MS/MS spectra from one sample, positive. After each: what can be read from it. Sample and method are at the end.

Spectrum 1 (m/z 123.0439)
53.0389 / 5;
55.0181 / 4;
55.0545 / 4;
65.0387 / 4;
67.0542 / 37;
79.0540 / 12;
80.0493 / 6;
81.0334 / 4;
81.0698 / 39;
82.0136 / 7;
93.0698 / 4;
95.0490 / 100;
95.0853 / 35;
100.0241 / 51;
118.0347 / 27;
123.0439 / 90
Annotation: Mass differences fit CO to 95.0490, CO2 to 79.0540. Main product ions: 95.0490 C6H7O+, 81.0334 C5H5O+, 79.0540 C6H7+, 67.0542 C5H7+, 65.0387 C5H5+, 53.0389 C4H5+. Likely formula C7H6O2 ([M+H]+, ion C7H7O2+). Retention 513 s.

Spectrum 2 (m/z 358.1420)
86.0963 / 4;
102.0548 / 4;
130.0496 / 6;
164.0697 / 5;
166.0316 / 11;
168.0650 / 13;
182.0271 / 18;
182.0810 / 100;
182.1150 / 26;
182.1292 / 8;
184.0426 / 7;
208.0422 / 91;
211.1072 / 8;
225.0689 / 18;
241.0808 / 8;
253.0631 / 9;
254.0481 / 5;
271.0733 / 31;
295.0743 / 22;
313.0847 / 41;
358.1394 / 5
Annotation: Mass differences fit C2H7N to 313.0847. By mass alone: 168.0650 C8H10NO3+, 130.0496 C5H8NO3+. Candidate ion formulas, none certain: C15H24N3O5S+ (score 0.39, explains 91%). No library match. Retention 515 s.

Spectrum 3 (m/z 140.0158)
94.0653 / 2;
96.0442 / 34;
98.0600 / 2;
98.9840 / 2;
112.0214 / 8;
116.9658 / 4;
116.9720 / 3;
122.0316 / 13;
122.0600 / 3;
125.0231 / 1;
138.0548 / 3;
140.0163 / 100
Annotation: Mass differences fit CO to 112.0214. Best ion formula, uncertain: C6H6NOS+. Retention 515 s.

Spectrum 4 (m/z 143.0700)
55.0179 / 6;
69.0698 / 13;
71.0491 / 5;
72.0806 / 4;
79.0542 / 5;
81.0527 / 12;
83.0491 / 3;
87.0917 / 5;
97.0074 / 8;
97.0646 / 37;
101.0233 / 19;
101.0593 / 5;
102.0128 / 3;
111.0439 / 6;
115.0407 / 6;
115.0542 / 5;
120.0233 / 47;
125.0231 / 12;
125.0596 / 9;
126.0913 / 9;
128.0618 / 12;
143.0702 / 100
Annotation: Mass differences fit H2O to 125.0596, C3H6 to 101.0233, CH2O2 to 97.0646, C2H2O3 to 69.0698. Ion formula C7H11O3+; adduct and structure open. Retention 518 s.

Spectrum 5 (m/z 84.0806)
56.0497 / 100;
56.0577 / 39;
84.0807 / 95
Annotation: Mass differences fit C2H4 to 56.0497. Likely formula C5H9N ([M+H]+, ion C5H10N+). A better scan would help confirm this. Retention 518 s.
Ranked candidates for C5H9N [M+H]+: Pentanenitrile, CCCCC#N: 0.34; 2-methyl-1-azabicyclo[1.1.1]pentane, CC1C2CN1C2: 0.14; 2-ethyl-3-methyl-2H-azirine, CCC1N=C1C: 0.07; other: 0.45

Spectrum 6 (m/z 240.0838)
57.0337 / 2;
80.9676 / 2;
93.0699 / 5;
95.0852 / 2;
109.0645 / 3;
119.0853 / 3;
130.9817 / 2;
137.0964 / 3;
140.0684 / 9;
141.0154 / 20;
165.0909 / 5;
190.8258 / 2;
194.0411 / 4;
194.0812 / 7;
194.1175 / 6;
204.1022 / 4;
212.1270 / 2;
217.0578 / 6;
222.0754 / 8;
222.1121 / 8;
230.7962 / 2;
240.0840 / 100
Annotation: Mass differences fit C2H6O to 194.0411. Fragment formulas: 194.0411 C7H9NNaO4+, 141.0154 C4H6NaO4+, 140.0684 C5H11NNaO2+, 119.0853 C9H11+, 109.0645 C7H9O+, 93.0699 C7H9+. Likely formula C9H15NO5 ([M+Na]+, ion C9H15NNaO5+). Retention 519 s.

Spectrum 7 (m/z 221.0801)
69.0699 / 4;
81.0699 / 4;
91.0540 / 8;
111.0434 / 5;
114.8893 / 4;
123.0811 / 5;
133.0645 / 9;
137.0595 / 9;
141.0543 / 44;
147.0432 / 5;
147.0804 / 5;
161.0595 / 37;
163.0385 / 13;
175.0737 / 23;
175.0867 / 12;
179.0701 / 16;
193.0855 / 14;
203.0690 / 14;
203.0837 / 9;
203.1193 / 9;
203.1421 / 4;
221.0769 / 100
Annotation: Mass differences fit CO to 193.0855, C2H2O to 179.0701, CH2O2 to 175.0737, C2H4O2 to 161.0595. By mass alone: 141.0543 C7H9O3+, 91.0540 C7H7+, 81.0699 C6H9+, 69.0699 C5H9+. No confident formula. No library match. Retention 519 s.

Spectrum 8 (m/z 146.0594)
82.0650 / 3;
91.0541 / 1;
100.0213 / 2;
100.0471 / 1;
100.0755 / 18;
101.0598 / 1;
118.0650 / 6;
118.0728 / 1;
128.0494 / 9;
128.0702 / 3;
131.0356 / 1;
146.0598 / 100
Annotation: Mass differences fit H2O to 128.0494, CO to 118.0650. Assigned ions: 128.0494 C9H6N+, 118.0650 C8H8N+, 91.0541 C7H7+. Ion formula C9H8NO+; adduct and structure open. May be an in-source fragment. Retention 519 s.

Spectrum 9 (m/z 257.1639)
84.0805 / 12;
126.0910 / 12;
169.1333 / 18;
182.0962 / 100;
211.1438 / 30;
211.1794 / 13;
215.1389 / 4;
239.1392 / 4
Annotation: Fragment formulas: 182.0962 C13H12N+, 169.1333 C9H17N2O+. Tentatively N-methyl-2-(1-phenyl-1-pyridin-2-ylethoxy)ethanamine, CNCCOC(C)(c1ccccc1)c1ccccn1 or a related isomer (C16H20N2O, [M+H]+). Retention 520 s.
Ranked candidates for C16H20N2O [M+H]+: N-methyl-2-(1-phenyl-1-pyridin-2-ylethoxy)ethanamine, CNCCOC(C)(c1ccccc1)c1ccccn1: 0.39; CC(OCCCN)(c1ccccc1)c1ccccn1 (in silico): 0.03; other: 0.58

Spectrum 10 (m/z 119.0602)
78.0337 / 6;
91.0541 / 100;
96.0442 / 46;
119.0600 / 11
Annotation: Ion formula C7H7N2+; adduct and structure open. Retention 520 s.

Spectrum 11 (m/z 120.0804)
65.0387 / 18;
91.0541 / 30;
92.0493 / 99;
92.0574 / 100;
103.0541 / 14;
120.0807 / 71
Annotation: Mass differences fit NH3 to 103.0541, C2H4 to 92.0493. Ion formula C8H10N+; adduct and structure open. Retention 522 s.

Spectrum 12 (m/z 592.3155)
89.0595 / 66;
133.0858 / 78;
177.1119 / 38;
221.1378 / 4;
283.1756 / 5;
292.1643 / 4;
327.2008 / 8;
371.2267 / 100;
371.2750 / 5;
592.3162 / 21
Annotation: Assigned ions: 371.2267 C16H35O9+, 133.0858 C6H13O3+. Best ion formula, uncertain: C24H50NO15+. Retention 523 s.

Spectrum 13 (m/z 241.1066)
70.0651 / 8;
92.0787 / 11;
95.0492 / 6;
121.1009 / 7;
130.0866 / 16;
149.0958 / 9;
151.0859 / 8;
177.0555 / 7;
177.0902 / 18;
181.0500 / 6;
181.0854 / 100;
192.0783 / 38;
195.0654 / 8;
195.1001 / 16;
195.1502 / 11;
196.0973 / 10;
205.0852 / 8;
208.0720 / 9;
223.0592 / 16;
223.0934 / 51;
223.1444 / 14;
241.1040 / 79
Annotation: Mass differences fit C2H4O2 to 181.0854, CH2O2 + H2O to 177.0902. By mass alone: 149.0958 C10H13O+, 130.0866 C6H12NO2+, 121.1009 C9H13+, 95.0492 C6H7O+, 70.0651 C4H8N+. No confident formula. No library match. Retention 523 s.

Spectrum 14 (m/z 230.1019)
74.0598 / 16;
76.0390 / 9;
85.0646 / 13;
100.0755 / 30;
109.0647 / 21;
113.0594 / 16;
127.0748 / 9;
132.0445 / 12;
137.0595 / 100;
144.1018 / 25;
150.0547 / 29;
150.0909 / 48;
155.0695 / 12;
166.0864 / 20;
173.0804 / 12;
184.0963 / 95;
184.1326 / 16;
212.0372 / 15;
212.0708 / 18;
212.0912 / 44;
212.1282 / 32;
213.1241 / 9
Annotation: Mass differences fit H2O to 212.0912, CH2O2 to 184.0963, CH2O2 + H2O to 166.0864, C3H2O3 to 144.1018. Main product ions: 184.0963 C9H14NO3+, 137.0595 C8H9O2+. A weak lead: FA 8:2;O2 amide of glycine, C10H15NO5, [M+H]+. Retention 523 s.

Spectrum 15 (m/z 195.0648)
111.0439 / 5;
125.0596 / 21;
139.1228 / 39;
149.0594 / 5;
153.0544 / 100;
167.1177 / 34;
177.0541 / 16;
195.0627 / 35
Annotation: Mass differences fit H2O to 177.0541, C2H2O to 153.0544. Assigned ions: 177.0541 C10H9O3+, 153.0544 C8H9O3+, 125.0596 C7H9O2+. Likely formula C10H10O4 ([M+H]+, ion C10H11O4+). Retention 524 s.

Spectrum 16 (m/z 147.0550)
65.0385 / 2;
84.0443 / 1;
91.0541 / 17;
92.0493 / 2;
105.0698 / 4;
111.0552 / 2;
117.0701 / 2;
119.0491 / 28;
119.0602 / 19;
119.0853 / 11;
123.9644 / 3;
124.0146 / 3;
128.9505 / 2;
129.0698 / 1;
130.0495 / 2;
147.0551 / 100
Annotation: Mass differences fit CO to 119.0602. Best ion formula, uncertain: C8H7N2O+. This spectrum alone may not be enough to confirm it. Retention 524 s.

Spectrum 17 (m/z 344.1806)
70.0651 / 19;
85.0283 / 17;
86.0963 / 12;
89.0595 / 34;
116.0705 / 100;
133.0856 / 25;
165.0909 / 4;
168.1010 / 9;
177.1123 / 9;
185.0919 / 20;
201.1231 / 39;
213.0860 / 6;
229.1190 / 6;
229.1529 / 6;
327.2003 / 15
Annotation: Fragment formulas: 201.1231 C9H17N2O3+, 133.0856 C6H13O3+, 116.0705 C5H10NO2+, 89.0595 C4H9O2+. Likely formula C15H25N3O6 ([M+H]+, ion C15H26N3O6+). Retention 525 s.
Ranked candidates for C15H25N3O6 [M+H]+: Asp-Ile-Pro, CCC(C)C(NC(=O)C(N)CC(=O)O)C(=O)N1CCCC1C(=O)O: 0.18; Asp-Leu-Pro, CC(C)CC(NC(=O)C(N)CC(=O)O)C(=O)N1CCCC1C(=O)O: 0.06; other: 0.76

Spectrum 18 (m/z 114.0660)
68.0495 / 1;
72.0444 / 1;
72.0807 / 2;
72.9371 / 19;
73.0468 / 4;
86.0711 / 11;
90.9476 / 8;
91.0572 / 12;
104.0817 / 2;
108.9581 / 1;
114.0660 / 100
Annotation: Mass differences fit CO to 86.0711. Ion formula C4H8N3O+; adduct and structure open. A better scan would help confirm this. Retention 526 s.

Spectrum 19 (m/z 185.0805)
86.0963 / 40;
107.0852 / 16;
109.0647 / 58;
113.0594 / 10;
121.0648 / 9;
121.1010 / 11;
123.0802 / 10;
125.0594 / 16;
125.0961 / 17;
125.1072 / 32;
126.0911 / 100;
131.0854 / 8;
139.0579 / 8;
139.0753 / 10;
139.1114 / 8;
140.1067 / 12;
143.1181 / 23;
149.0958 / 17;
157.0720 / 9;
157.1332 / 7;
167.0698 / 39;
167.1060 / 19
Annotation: Mass differences fit H2O to 167.0698, C2H4O2 to 125.0594. By mass alone: 125.0961 C8H13O+, 125.0594 C7H9O2+, 123.0802 C8H11O+, 109.0647 C7H9O+, 107.0852 C8H11+. No confident formula. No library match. Retention 527 s.

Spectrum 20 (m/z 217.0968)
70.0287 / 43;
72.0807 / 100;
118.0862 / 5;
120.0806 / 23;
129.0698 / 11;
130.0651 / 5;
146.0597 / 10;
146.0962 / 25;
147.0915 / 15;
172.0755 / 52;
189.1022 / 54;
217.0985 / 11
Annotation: Mass differences fit CO to 189.1022, CH3NO to 172.0755. Fragment formulas: 189.1022 C11H13N2O+, 172.0755 C11H10NO+, 70.0287 C3H4NO+. Ion formula C12H13N2O2+; adduct and structure open. Retention 529 s.

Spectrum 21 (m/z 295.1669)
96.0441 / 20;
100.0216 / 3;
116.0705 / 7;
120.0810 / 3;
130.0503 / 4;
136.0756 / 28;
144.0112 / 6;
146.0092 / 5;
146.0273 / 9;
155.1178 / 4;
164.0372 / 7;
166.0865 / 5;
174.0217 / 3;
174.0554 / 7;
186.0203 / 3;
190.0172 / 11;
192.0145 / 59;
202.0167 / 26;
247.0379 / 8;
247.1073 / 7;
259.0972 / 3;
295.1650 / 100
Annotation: By mass alone: 166.0865 C9H12NO2+, 155.1178 C8H15N2O+, 136.0756 C8H10NO+, 116.0705 C5H10NO2+, 96.0441 C5H6NO+. No confident formula. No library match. Retention 529 s.

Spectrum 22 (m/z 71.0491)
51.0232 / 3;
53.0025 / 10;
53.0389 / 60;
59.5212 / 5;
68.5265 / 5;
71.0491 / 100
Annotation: Mass differences fit H2O to 53.0389. Likely formula C4H6O ([M+H]+, ion C4H7O+). Retention 531 s.
Ranked candidates for C4H6O [M+H]+: Methyl vinyl ketone, C=CC(C)=O: 0.15; Methacrolein, C=C(C)C=O: 0.06; other: 0.79

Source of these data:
Source: Homo sapiens
Sample metadata: material: urine; treatment: smokers; method: LC-MS/MS positive, data-dependent MS2 setting IE2
Study: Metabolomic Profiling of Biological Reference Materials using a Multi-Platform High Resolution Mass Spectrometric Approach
Tags: Metabolomics, Biofluid
